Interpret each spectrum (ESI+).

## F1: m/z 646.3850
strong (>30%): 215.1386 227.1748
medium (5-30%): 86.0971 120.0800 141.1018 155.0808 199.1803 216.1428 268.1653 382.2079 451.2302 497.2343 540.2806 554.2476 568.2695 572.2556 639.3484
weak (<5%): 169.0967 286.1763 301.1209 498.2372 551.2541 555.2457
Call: Fragments with one fitting formula: 141.1018 C7H13N2O+. Formula: undetermined. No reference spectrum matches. RT = 4.2 min

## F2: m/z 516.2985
strong (>30%): 126.0220 [C2H8NO3S+] 208.0643 [C7H14NO4S+] 335.2375 [C24H31O+ (C2H15NO6S lost)] 337.2536 353.2479 [C24H33O2+ (C2H13NO5S lost)] 462.2672 [C26H40NO4S+ (3 H2O lost)] 463.2700
medium (5-30%): 145.1011 [C11H13+] 147.1150 157.1028 159.1158 [C12H15+] 161.1328 [C12H17+] 173.1323 [C13H17+] 175.1126 185.1338 187.1482 [C14H19+] 189.1290 197.1330 [C15H17+] 199.1494 209.1290 211.1470 [C16H19+] 213.1634 [C16H21+] 225.1639 [C17H21+] 227.1421 [C16H19O+] 227.1799 [C17H23+] 229.1594 317.2260 [C24H29+ (C2H17NO7S lost)] 319.2411 [C24H31+ (C2H15NO7S lost)] 336.2440 [C24H32O+•] 338.2530 [C16H36NO6+ (C10H10OS lost)] 354.2498 371.2586 [C24H35O3+ (C2H11NO4S lost)] 460.2541 478.2600 480.2758 [C26H42NO5S+ (2 H2O lost)] 496.2735
Call: C26H46NO7S+; most likely C26H45NO7S as [M+H]+. No structure assigned. Likely class: Steroids and steroid derivatives. (p = 0.92). RT = 4.1 min.
Candidates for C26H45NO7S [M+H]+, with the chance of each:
taurohyocholic acid, CC(CCC(=O)NCCS(=O)(=O)O)C1CCC2C3C(O)C(O)C4CC(O)CCC4(C)C3CCC12C: 10%
CC(CCC(=O)NCCS(=O)(=O)O)C1CCC2C3(O)CCC4CC(O)CCC4(C)C3CC(O)C12C: 5%
none of these: 85%

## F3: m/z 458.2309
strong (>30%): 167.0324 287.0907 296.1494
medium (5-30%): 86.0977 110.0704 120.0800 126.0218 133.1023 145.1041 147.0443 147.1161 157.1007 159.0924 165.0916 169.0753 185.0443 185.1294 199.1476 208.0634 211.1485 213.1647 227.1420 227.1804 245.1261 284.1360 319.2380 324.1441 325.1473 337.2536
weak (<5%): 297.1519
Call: Fragments with one fitting formula: 157.1007 C12H13+, 147.1161 C11H15+, 110.0704 C5H8N3+. Often a marker: 110.0704 (histidine immonium); isomers are possible. Formula: undetermined. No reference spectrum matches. RT = 4.3 min

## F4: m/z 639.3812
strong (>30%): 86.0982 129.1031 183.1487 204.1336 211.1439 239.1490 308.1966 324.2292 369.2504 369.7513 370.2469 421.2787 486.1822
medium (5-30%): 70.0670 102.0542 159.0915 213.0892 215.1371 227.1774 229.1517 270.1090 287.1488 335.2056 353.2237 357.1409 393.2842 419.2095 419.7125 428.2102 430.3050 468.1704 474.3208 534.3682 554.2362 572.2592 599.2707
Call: Fragments with one fitting formula: 159.0915 C10H11N2+, 102.0542 C4H8NO2+. Often a marker: 159.0915 (tryptophan immonium); isomers are possible. Formula: undetermined. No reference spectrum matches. RT = 4.2 min

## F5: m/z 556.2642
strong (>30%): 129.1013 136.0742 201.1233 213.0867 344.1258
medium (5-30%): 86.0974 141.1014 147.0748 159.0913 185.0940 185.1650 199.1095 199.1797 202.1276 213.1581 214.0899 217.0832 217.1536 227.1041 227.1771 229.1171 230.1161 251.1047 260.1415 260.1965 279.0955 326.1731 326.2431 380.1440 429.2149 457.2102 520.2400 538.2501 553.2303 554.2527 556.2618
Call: Fragments with one fitting formula: 159.0913 C10H11N2+. Formula: undetermined. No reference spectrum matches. RT = 4.2 min

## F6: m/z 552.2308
strong (>30%): 552.2305 [precursor]
medium (5-30%): 534.2180 [C24H32N5O9+ (H2O lost)]
weak (<5%): 86.0972 [C5H12N+] 120.0792 129.1020 136.0752 [C8H10NO+] 148.0027 159.0928 185.1638 [C10H21N2O+] 187.1080 [C8H15N2O3+] 199.1798 [C11H23N2O+] 211.1442 [C11H19N2O2+] 229.1536 [C11H21N2O3+] 243.1496 [C15H19N2O+] 411.2492 518.2231 535.2175 536.2392
Call: Best ion formula, uncertain: C24H34N5O10+. This spectrum alone may not be enough to confirm it. (p = 0.68). RT = 4.1 min.
Candidates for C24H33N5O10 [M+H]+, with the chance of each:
CC(NC(=O)C(N)CC(=O)O)C(=O)NC(Cc1ccc(O)cc1)C(=O)N1CCCC1C(=O)NC(CO)C(=O)O: 34%
none of these: 66%

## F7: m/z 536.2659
strong (>30%): 148.0036 [C2H7NNaO3S+] 411.2520 [C21H40NaO4S+ (C5H3NO3 lost)] 536.2674 [precursor]
medium (5-30%): 126.0219 [C2H8NO3S+] 393.2426 [C21H38NaO3S+ (C5H5NO4 lost)] 412.2534 500.2500 518.2527 [C26H41NNaO6S+ (H2O lost)] 519.2540 534.2182
weak (<5%): 86.0982 149.9999 335.2361
Call: [M+Na]+ of C26H43NO7S; a weak lead is CC(CCC(=O)NCCS(=O)(=O)O)C1CCC2C3C(O)CC4CC(O)CCC4(C)C3CC(=O)C12C or something close to it. Likely class: Steroids and steroid derivatives. (p = 0.61). RT = 4.1 min

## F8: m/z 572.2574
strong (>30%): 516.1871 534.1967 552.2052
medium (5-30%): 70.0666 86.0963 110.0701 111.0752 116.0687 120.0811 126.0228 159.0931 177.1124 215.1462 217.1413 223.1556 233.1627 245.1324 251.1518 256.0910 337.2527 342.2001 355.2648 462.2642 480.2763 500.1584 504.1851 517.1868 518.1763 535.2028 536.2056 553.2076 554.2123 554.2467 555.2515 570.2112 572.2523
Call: Losses from the precursor: H2O to 554.2467. Fragments with one fitting formula: 86.0963 C5H12N+. Formula: undetermined. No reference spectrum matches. RT = 4.0 min

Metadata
Organism or sample type: Mus musculus
MS platform: impact
Sample: method: C18 RP-UHPLC, Bruker Maxis Impact, positive mode LC-MS/MS
